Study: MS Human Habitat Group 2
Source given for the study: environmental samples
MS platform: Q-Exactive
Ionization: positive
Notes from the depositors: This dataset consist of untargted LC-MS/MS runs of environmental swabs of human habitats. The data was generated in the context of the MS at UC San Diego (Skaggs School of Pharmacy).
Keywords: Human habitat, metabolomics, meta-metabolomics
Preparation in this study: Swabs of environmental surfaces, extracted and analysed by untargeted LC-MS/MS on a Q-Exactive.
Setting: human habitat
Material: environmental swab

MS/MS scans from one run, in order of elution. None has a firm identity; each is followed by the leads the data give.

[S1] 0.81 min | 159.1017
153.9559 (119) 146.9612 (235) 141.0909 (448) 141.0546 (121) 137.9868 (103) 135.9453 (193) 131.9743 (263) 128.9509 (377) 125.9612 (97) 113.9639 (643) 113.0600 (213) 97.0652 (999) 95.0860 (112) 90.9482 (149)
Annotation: C8H15O3+; most likely C8H14O3 as [M+H]+. No structure assigned. Much of the strong signal is not assigned to this ion.

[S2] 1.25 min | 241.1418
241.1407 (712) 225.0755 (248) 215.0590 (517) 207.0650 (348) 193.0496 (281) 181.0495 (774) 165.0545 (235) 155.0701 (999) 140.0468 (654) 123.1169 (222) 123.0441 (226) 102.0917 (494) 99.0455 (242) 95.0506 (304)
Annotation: Small ions: 123.1169 C9H15+, 123.0441 C7H7O2+, 102.0917 C5H12NO+. No confident formula. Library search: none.

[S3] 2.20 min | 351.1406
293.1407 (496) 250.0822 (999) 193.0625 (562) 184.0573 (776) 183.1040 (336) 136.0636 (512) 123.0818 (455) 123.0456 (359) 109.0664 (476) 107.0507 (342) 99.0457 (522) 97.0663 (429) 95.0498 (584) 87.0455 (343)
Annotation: Small ions: 95.0498 C6H7O+. No confident formula. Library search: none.

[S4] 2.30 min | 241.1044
241.1045 (999)(C10H18NaO5+ precursor) 223.1327 (210) 205.1222 (161) 163.1117 (171) 149.0960 (123)(C10H13O+ loss of H5NaO4) 141.0909 (126)(C8H13O2+ loss of C2H5NaO3) 135.0805 (141) 123.0805 (251) 119.0857 (158)(C9H11+ loss of CH7NaO5) 109.0651 (148)(C7H9O+ loss of C3H9NaO4) 107.0858 (143)(C8H11+ loss of C2H7NaO5) 99.0444 (495)(C5H7O2+ loss of C5H11NaO3) 97.0652 (161)(C6H9O+ loss of C4H9NaO4) 95.0496 (212)(C6H7O+ loss of C4H11NaO4)
Annotation: Tentative composition C10H18NaO5+.

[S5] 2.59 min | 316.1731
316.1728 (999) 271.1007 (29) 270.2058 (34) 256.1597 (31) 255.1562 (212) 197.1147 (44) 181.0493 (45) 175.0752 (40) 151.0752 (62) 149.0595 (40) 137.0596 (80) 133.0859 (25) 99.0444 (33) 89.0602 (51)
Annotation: Small ions: 99.0444 C5H7O2+, 89.0602 C4H9O2+. Often a marker: 89.0602 (polyethylene glycol unit); isomers are possible. No confident formula. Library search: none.

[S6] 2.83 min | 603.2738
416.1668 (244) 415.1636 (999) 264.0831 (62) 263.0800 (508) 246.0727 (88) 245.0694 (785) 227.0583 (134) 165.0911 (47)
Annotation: Formula candidates: C31H43N2O8S+ (score 0.15, explains 100%). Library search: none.

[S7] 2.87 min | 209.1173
163.1115 (460)(C11H15O+ loss of CH2O2) 153.0909 (417)(C9H13O2+ loss of C3H4O) 151.0753 (423)(C9H11O2+ loss of C3H6O) 149.0596 (568)(C9H9O2+ loss of C3H8O) 145.1011 (539)(C11H13+ loss of CH2O2 + H2O) 133.1011 (534)(C10H13+ loss of C2H4O3) 121.1013 (542)(C9H13+ loss of C3H4O3) 109.0650 (464)(C7H9O+ loss of C5H8O2) 107.0858 (492)(C8H11+ loss of C4H6O3) 99.0444 (875)(C5H7O2+ loss of C7H10O) 98.9845 (999) 93.0703 (578)(C7H9+ loss of C5H8O3) 81.0704 (506)(C6H9+ loss of C6H8O3) 81.0340 (482)(C5H5O+ loss of C7H12O2)
Annotation: Ion formula C12H17O3+; adduct and structure open.

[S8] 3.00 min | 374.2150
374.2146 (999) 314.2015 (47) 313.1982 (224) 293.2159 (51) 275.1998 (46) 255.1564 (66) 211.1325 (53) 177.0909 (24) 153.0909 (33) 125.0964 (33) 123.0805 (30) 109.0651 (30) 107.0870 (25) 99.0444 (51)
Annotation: Small ions: 109.0651 C7H9O+, 99.0444 C5H7O2+. Formula candidates: C22H32NO2S+ (score 0.11, explains 72%). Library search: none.

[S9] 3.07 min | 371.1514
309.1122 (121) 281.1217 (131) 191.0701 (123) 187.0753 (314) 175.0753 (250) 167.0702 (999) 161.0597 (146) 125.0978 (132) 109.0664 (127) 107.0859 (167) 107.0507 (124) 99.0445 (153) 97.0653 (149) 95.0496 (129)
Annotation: Small ions: 107.0859 C8H11+, 99.0445 C5H7O2+, 97.0653 C6H9O+, 95.0496 C6H7O+. No confident formula. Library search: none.

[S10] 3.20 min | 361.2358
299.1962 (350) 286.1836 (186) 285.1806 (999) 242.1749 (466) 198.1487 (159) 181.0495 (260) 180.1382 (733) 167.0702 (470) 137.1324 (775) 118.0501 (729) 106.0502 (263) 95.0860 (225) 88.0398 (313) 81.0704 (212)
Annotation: Small ions: 137.1324 C10H17+, 118.0501 C4H8NO3+, 106.0502 C3H8NO3+, 95.0860 C7H11+, 88.0398 C3H6NO2+, 81.0704 C6H9+. No confident formula. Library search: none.

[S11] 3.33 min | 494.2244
332.1419 (173) 331.1386 (849)(C15H23O8+ loss of C6H13NO4) 313.1280 (186)(C15H21O7+ loss of C6H15NO5) 203.0913 (649)(C9H15O5+) 186.0843 (108) 185.0809 (999)(C9H13O4+) 184.0734 (187)(C9H12O4+•) 147.0673 (105) 129.0564 (262) 125.0962 (139) 111.0444 (454)(C6H7O2+) 109.0652 (110)(C7H9O+) 101.0601 (253)(C5H9O2+) 83.0497 (113)(C5H7O+)
Annotation: Tentatively O=C(O)CCCCC(=O)OCC(COC(=O)CCCCC(=O)O)OC(=O)CCCCC(=O)O (C21H32O12, [M+NH4]+).
Candidates for C21H32O12 [M+NH4]+, with the chance of each: 66% O=C(O)CCCCC(=O)OCC(COC(=O)CCCCC(=O)O)OC(=O)CCCCC(=O)O; 34% something else

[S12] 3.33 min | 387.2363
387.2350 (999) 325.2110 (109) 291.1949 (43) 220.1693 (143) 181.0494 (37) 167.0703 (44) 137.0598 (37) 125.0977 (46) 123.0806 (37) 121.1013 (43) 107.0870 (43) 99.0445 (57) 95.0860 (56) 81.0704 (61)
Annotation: Small ions: 121.1013 C9H13+, 99.0445 C5H7O2+, 95.0860 C7H11+, 81.0704 C6H9+. No confident formula. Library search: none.

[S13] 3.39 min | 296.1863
210.1205 (52) 209.1170 (151)(C12H17O3+ loss of C4H9NO) 191.1066 (98)(C12H15O2+ loss of C4H11NO2) 177.0910 (49)(C11H13O2+ loss of C5H13NO2) 134.0682 (61) 133.0648 (999)(C9H9O+ loss of C7H17NO3) 127.1118 (54)(C8H15O+ loss of C8H11NO3) 125.0599 (65)(C7H9O2+ loss of C9H17NO2) 123.0806 (51) 111.0807 (65)(C7H11O+ loss of C9H15NO3) 109.0651 (50)(C7H9O+ loss of C9H17NO3) 107.0495 (498)(C7H7O+ loss of C9H19NO3) 105.0702 (63)(C8H9+ loss of C8H17NO4) 95.0860 (52)(C7H11+)
Annotation: Tentative composition C16H26NO4+.

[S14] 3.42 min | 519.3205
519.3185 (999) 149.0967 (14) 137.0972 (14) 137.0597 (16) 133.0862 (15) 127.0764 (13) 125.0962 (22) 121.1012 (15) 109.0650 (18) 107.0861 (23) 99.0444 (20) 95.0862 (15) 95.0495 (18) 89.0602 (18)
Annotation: Small ions: 149.0967 C10H13O+, 133.0862 C6H13O3+, 121.1012 C9H13+, 109.0650 C7H9O+, 107.0861 C8H11+, 99.0444 C5H7O2+, 95.0862 C7H11+, 95.0495 C6H7O+, 89.0602 C4H9O2+. Often a marker: 133.0862 (polyethylene glycol unit), 89.0602 (polyethylene glycol unit); isomers are possible. No confident formula. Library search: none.

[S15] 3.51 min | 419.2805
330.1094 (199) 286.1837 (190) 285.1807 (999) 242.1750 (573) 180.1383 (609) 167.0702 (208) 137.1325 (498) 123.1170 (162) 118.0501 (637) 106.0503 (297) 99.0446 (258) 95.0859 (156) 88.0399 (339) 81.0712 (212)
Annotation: Tentative composition C25H39O5+. The call may need more than this one scan. Much of the strong signal is not assigned to this ion.

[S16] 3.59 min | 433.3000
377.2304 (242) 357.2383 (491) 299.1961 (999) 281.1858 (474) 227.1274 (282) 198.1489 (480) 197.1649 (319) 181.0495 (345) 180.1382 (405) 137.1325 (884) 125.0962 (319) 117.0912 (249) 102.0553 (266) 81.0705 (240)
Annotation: Small ions: 137.1325 C10H17+, 117.0912 C6H13O2+, 102.0553 C4H8NO2+, 81.0705 C6H9+. No confident formula. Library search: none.

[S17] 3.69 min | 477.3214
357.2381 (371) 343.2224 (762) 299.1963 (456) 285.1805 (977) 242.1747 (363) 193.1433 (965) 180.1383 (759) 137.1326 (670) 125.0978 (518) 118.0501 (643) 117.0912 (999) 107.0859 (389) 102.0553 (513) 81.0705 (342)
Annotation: Small ions: 137.1326 C10H17+, 118.0501 C4H8NO3+, 117.0912 C6H13O2+, 107.0859 C8H11+, 102.0553 C4H8NO2+, 81.0705 C6H9+. No confident formula. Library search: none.

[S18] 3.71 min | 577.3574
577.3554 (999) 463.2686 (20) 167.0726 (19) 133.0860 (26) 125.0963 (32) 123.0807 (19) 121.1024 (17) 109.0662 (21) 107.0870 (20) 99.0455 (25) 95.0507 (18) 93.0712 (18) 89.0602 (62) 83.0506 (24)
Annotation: Tentative composition C40H46N2Na+. Another ion of the same compound would help confirm this.

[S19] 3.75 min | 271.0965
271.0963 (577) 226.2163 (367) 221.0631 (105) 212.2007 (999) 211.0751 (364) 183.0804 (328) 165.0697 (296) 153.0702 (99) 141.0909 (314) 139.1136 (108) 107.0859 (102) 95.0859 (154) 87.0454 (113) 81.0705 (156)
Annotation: C16H15O4+; most likely C16H14O4 as [M+H]+. No structure assigned.

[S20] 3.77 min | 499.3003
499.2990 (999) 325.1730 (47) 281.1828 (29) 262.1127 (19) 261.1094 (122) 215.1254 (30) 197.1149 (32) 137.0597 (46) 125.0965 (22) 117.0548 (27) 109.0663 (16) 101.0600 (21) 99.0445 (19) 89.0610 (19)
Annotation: Small ions: 117.0548 C5H9O3+, 101.0600 C5H9O2+, 99.0445 C5H7O2+. No confident formula. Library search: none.

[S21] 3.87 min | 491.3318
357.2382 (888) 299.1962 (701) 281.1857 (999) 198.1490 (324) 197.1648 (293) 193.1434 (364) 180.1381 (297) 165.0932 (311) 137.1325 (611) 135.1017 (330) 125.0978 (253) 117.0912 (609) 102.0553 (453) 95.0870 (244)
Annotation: Small ions: 137.1325 C10H17+, 135.1017 C6H15O3+, 117.0912 C6H13O2+, 102.0553 C4H8NO2+. No confident formula. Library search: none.

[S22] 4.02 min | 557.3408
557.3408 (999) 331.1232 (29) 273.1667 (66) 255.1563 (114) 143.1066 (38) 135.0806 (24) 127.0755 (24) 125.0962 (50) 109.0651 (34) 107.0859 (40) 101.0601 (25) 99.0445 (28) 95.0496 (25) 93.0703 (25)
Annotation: Small ions: 127.0755 C7H11O2+, 109.0651 C7H9O+, 107.0859 C8H11+, 101.0601 C5H9O2+, 99.0445 C5H7O2+, 95.0496 C6H7O+, 93.0703 C7H9+. No confident formula. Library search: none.

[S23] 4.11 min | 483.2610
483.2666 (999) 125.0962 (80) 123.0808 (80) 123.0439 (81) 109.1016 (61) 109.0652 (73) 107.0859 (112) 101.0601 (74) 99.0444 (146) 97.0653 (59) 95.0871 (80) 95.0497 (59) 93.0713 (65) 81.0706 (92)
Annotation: Small ions: 109.1016 C8H13+, 109.0652 C7H9O+, 107.0859 C8H11+, 101.0601 C5H9O2+, 99.0444 C5H7O2+, 97.0653 C6H9O+, 95.0497 C6H7O+, 81.0706 C6H9+. No confident formula. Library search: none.

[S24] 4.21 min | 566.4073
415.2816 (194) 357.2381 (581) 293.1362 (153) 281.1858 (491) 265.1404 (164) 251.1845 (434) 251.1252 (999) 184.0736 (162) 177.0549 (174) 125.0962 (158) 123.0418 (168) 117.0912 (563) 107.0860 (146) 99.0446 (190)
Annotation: Small ions: 117.0912 C6H13O2+, 107.0860 C8H11+, 99.0446 C5H7O2+. No confident formula. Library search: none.

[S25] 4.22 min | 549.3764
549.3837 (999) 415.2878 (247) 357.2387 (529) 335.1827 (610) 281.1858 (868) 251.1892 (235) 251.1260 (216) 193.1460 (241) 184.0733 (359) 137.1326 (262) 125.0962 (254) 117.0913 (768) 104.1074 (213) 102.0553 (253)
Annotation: Small ions: 137.1326 C10H17+, 117.0913 C6H13O2+, 104.1074 C5H14NO+, 102.0553 C4H8NO2+. Often a marker: 104.1074 (choline); isomers are possible. No confident formula. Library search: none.

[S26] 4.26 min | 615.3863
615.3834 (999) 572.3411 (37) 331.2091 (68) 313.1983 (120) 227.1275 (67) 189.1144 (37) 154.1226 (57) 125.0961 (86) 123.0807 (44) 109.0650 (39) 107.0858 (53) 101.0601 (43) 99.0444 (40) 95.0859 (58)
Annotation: Small ions: 109.0650 C7H9O+, 107.0858 C8H11+, 101.0601 C5H9O2+, 99.0444 C5H7O2+, 95.0859 C7H11+. No confident formula. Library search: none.

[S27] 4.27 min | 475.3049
357.2380 (78) 281.1858 (184) 137.1325 (93)(C10H17+) 125.0962 (90) 123.0807 (63) 119.0704 (71)(C5H11O3+) 109.1013 (57)(C8H13+) 107.0859 (85)(C8H11+) 102.0635 (71) 101.0601 (999)(C5H9O2+) 99.0445 (74)(C5H7O2+) 95.0861 (74)(C7H11+) 93.0704 (60)(C7H9+) 81.0705 (63)(C6H9+)
Annotation: C28H43O6+; most likely C28H42O6 as [M+H]+. No structure assigned.
Candidates for C28H42O6 [M+H]+, with the chance of each: 17% Ambruticin, CCC1OC(C(C)=CC(C)C=CC2C(C)C2C=CC2OC(CC(=O)O)CC(O)C2O)CC=C1C; 83% something else

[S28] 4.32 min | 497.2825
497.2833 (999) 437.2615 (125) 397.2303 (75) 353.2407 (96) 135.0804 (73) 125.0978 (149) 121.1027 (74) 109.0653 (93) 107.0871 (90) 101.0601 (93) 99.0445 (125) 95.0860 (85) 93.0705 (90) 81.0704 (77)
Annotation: Neutral losses: C2H4O2 to 437.2615. Small ions: 109.0653 C7H9O+, 101.0601 C5H9O2+, 99.0445 C5H7O2+, 95.0860 C7H11+, 93.0705 C7H9+, 81.0704 C6H9+. No confident formula. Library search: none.

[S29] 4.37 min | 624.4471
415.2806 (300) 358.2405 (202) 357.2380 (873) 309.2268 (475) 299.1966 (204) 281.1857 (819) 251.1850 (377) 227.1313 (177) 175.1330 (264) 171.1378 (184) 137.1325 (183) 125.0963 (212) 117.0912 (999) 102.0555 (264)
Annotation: Small ions: 137.1325 C10H17+, 117.0912 C6H13O2+, 102.0555 C4H8NO2+. No confident formula. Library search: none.
